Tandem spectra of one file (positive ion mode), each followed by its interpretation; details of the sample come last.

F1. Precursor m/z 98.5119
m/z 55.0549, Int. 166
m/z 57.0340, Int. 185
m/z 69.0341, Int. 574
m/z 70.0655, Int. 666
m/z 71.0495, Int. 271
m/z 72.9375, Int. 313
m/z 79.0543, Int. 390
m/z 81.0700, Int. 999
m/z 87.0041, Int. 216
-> No confident match or formula. The spectrum may be mixed. Elutes at 1.0 min. Collision energy 30.

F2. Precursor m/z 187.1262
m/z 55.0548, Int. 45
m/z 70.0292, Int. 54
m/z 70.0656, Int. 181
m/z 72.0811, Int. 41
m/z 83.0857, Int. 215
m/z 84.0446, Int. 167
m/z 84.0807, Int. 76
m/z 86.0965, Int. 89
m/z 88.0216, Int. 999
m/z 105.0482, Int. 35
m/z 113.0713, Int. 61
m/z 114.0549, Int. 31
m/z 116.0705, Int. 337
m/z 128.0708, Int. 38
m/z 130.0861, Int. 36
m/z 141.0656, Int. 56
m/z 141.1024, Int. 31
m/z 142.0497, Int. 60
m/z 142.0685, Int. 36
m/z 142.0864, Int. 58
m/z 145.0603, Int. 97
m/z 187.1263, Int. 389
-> Likely 3-cyclohexyl-1,1-dimethylthiourea, CN(C)C(=S)NC1CCCCC1 (C9H18N2S, [M+H]+). A better scan would help confirm this. Estimated probability 0.71. The spectrum may be mixed. Elutes at 1.0 min. Collision energy 30.
Possible structures for C9H18N2S [M+H]+ (probability): 3-cyclohexyl-1,1-dimethylthiourea, CN(C)C(=S)NC1CCCCC1: 71% | not listed: 29%
Peaks: 55.0548 = C4H7+ (C5H12N2S lost) | 70.0656 = C4H8N+ (C5H11NS lost) | 72.0811 = C4H10N+ (C5H9NS lost) | 83.0857 = C6H11+ (C3H8N2S lost) | 84.0807 = C5H10N+ (C4H9NS lost) | 86.0965 = C5H12N+ (C4H7NS lost) | 88.0216 = C3H6NS+ (C6H13N lost) | 187.1263 = C9H19N2S+ precursor

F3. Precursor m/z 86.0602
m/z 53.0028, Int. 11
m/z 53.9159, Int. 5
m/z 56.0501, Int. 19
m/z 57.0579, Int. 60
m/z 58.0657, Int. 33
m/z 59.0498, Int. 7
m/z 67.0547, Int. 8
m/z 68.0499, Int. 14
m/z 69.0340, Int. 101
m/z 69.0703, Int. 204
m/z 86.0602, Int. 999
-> Likely formula C4H7NO ([M+H]+, ion C4H8NO+). The spectrum may be mixed. Elutes at 1.0 min. Collision energy 30.

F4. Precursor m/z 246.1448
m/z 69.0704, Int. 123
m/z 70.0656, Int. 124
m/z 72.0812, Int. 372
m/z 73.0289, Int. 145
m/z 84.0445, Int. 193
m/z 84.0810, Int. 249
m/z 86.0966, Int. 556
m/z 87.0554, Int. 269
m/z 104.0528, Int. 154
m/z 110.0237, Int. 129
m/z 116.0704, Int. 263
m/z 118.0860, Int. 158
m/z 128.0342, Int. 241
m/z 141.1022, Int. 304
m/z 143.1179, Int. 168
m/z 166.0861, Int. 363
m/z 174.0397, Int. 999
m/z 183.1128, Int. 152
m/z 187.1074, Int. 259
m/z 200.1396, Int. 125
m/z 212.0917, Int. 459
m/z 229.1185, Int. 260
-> Likely formula C10H19N3O4 ([M+H]+, ion C10H20N3O4+). Likely class: Carboxylic acids and derivatives. Estimated probability 0.99. The spectrum may be mixed. Elutes at 1.0 min. Collision energy 30.
Peaks: 69.0704 = C5H9+ (C5H11N3O4 lost) | 70.0656 = C4H8N+ (C6H12N2O4 lost) | 72.0812 = C4H10N+ (C6H10N2O4 lost) | 73.0289 = C3H5O2+ (C7H15N3O2 lost) | 84.0445 = C4H6NO+ (C6H14N2O3 lost) | 84.0810 = C5H10N+ (C5H10N2O4 lost) | 86.0966 = C5H12N+ (C5H8N2O4 lost) | 87.0554 = C3H7N2O+ (C7H13NO3 lost) | 110.0237 = C5H4NO2+ (C5H16N2O2 lost) | 116.0704 = C5H10NO2+ (C5H10N2O2 lost) | 118.0860 = C5H12NO2+ (C5H8N2O2 lost) | 128.0342 = C5H6NO3+ (C5H14N2O lost) | 141.1022 = C7H13N2O+ (C3H7NO3 lost) | 143.1179 = C7H15N2O+ (C3H5NO3 lost) | 166.0861 = C9H12NO2+ (CH8N2O2 lost) | 183.1128 = C9H15N2O2+ (CH5NO2 lost) | 187.1074 = C8H15N2O3+ (C2H5NO lost) | 200.1396 = C9H18N3O2+ (CH2O2 lost) | 229.1185 = C10H17N2O4+ (NH3 lost)

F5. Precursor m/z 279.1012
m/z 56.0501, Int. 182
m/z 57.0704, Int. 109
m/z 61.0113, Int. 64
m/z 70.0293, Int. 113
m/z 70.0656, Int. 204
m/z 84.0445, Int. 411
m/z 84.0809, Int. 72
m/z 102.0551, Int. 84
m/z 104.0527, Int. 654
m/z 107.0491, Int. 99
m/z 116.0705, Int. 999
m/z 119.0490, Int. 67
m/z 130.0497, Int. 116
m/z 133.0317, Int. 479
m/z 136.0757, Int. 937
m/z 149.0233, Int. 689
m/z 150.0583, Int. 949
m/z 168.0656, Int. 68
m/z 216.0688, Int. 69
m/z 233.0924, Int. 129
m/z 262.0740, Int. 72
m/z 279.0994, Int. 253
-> [M+H]+ of C10H18N2O5S; probably gamma-Glutamylmethionine, CSCCC(NC(=O)CCC(N)C(=O)O)C(=O)O or a near isomer. Likely class: Carboxylic acids and derivatives. Estimated probability 0.83. The spectrum may be mixed. Elutes at 1.0 min. Collision energy 30.
Possible structures for C10H18N2O5S [M+H]+ (probability): gamma-Glutamylmethionine, CSCCC(NC(=O)CCC(N)C(=O)O)C(=O)O: 27% | not listed: 73%
Peaks: 56.0501 = C3H6N+ | 57.0704 = C4H9+ | 61.0113 = C2H5S+ | 70.0293 = C3H4NO+ | 70.0656 = C4H8N+ | 84.0445 = C4H6NO+ (C6H13NO4S lost) | 84.0809 = C5H10N+ (C5H9NO5S lost) | 102.0551 = C4H8NO2+ (C6H11NO3S lost) | 104.0527 = C4H10NS+ (C6H9NO5 lost) | 107.0491 = C7H7O+ (C3H12N2O4S lost) | 116.0705 = C5H10NO2+ (C5H9NO3S lost) | 119.0490 = C8H7O+ (C2H12N2O4S lost) | 130.0497 = C5H8NO3+ (C5H11NO2S lost) | 133.0317 = C5H9O2S+ (C5H10N2O3 lost) | 136.0757 = C8H10NO+ (C2H9NO4S lost) | 149.0233 = C8H5O3+ (C2H14N2O2S lost) | 150.0583 = C5H12NO2S+ (C5H7NO3 lost) | 168.0656 = C8H10NO3+ (C2H9NO2S lost) | 216.0688 = C9H14NO3S+ (CH5NO2 lost) | 262.0740 = C10H16NO5S+ (NH3 lost) | 279.0994 = C10H19N2O5S+ precursor

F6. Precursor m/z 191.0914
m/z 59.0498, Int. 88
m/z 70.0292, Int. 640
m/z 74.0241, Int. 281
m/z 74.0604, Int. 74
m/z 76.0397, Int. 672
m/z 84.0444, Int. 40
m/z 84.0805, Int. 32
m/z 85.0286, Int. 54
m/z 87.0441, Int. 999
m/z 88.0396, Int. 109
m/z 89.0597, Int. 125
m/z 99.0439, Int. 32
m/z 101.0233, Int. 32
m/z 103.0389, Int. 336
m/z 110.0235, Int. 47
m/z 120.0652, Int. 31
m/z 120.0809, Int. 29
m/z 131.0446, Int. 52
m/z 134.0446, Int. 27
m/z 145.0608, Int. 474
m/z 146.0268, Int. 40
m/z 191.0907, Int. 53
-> Tentative composition C8H15O5+. Some main peaks are unassigned, so the spectrum may be mixed. The spectrum may be mixed. Elutes at 1.0 min. Collision energy 30.

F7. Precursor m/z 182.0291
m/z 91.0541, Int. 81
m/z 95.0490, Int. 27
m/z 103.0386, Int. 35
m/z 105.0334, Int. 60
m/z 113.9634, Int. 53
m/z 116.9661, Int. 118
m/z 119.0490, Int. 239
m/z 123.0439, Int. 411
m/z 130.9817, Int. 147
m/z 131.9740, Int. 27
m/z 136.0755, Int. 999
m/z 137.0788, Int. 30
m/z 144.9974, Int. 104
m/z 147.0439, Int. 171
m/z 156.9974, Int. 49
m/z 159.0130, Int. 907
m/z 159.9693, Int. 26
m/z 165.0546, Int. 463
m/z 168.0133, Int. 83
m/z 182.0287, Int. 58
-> No annotation. The spectrum may be mixed. Elutes at 1.0 min. Collision energy 30.

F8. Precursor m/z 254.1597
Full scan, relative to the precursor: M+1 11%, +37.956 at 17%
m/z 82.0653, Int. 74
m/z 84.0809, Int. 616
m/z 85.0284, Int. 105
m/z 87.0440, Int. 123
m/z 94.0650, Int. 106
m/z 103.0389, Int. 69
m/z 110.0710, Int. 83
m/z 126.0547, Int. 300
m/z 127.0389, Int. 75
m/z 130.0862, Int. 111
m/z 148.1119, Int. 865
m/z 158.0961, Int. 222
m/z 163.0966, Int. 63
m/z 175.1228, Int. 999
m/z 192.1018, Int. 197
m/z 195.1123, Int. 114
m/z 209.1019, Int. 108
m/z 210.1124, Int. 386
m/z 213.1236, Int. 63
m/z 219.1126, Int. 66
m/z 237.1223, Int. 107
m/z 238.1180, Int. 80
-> Likely formula C11H19N5O2 ([M+H]+, ion C11H20N5O2+). A better scan would help confirm this. Estimated probability 0.73. Elutes at 1.0 min. Collision energy 30.
Possible structures for C11H19N5O2 [M+H]+ (probability): Verpacamide A, NC(N)=NCCCC1NC(=O)C2CCCN2C1=O: 42% | not listed: 58%
Peaks: 82.0653 = C5H8N+ (C6H12N4O2 lost) | 84.0809 = C5H10N+ (C6H10N4O2 lost) | 85.0284 = C4H5O2+ (C7H15N5 lost) | 87.0440 = C4H7O2+ (C7H13N5 lost) | 94.0650 = C6H8N+ (C5H12N4O2 lost) | 110.0710 = C5H8N3+ (C6H12N2O2 lost) | 126.0547 = C6H8NO2+ (C5H12N4 lost) | 130.0862 = C6H12NO2+ (C5H8N4 lost) | 195.1123 = C10H15N2O2+ (CH5N3 lost)

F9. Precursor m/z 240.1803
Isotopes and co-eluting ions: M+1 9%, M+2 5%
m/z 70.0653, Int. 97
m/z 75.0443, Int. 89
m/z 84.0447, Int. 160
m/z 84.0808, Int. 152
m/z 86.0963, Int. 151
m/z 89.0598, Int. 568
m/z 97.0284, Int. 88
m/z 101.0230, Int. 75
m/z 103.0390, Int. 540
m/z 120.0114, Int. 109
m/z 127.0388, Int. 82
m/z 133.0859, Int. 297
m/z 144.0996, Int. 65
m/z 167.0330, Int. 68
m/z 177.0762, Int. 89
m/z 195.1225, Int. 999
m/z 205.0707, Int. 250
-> Tentatively 3,6,9,12-Tetraoxatetradecan-1-ol, CCOCCOCCOCCOCCO (C10H22O5, [M+NH4]+). Likely class: Organooxygen compounds. A better scan would help confirm this. Estimated probability 0.68. Elutes at 1.0 min. Collision energy 30.
Possible structures for C10H22O5 [M+NH4]+ (probability): 3,6,9,12-Tetraoxatetradecan-1-ol, CCOCCOCCOCCOCCO: 68% | not listed: 32%
Peaks: 75.0443 = C3H7O2+ (C7H19NO3 lost) | 89.0598 = C4H9O2+ (C6H17NO3 lost) | 97.0284 = C5H5O2+ (C5H21NO3 lost) | 101.0230 = C4H5O3+ (C6H21NO2 lost) | 103.0390 = C4H7O3+ (C6H19NO2 lost) | 195.1225 = C8H19O5+ (C2H7N lost)

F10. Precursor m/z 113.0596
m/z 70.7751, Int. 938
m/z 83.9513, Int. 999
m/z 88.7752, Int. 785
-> Tentative composition C6H9O2+. A better scan would help confirm this. Some main peaks are unassigned, so the spectrum may be mixed. The spectrum may be mixed. Elutes at 1.0 min. Collision energy 30.

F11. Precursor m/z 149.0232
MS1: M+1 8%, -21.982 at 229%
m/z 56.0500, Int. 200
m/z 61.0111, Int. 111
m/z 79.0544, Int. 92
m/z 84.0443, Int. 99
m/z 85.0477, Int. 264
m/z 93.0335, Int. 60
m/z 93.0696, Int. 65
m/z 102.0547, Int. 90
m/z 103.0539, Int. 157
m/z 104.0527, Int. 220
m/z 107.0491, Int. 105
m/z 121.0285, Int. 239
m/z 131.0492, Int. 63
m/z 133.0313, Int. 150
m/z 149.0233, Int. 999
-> Tentative composition C8H5O3+. This spectrum alone may not be enough to confirm it. Elutes at 1.0 min. Collision energy 30.

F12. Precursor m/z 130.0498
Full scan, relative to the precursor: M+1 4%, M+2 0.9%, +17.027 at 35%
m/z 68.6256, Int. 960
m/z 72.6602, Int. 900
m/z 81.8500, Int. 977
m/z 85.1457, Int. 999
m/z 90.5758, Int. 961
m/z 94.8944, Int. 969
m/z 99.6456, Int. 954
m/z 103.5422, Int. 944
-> Tentative composition C5H8NO3+. A better scan would help confirm this. Some main peaks are unassigned, so the spectrum may be mixed. Elutes at 1.1 min. Collision energy 30.

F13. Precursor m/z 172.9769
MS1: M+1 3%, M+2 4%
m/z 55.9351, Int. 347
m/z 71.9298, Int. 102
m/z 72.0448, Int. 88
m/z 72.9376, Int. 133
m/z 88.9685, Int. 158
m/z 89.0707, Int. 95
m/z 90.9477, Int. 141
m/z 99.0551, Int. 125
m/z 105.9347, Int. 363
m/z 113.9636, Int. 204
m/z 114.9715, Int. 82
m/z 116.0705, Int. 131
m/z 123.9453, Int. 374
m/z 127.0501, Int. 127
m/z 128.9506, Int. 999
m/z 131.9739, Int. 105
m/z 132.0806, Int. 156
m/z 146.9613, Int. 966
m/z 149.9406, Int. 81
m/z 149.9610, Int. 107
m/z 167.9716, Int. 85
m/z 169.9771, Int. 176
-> Likely inorganic or metal-containing ion. Estimated probability 0.80. Elutes at 1.1 min. Collision energy 30.

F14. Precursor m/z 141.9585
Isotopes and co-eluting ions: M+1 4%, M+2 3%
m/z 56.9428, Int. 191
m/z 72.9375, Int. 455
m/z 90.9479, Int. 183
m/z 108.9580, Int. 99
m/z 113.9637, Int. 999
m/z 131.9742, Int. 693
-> Likely inorganic or metal-containing ion. Estimated probability 0.80. Elutes at 1.1 min. Collision energy 30.

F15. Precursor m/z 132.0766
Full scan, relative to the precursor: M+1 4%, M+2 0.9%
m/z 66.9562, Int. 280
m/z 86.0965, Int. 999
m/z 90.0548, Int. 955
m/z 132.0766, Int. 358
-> Tentative composition C4H10N3O2+. Elutes at 1.1 min. Collision energy 30.

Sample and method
MS platform: Thermo Scientific Q Exactive Plus
Accession: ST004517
